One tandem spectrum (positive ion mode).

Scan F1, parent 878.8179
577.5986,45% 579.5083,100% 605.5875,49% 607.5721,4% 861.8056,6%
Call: Best ion formula, uncertain: C55H108NO6+. Some main peaks are unassigned, so the spectrum may be mixed. RT = 29.0 min

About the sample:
Mass spectrometer: LTQ Velos ETD
Sample: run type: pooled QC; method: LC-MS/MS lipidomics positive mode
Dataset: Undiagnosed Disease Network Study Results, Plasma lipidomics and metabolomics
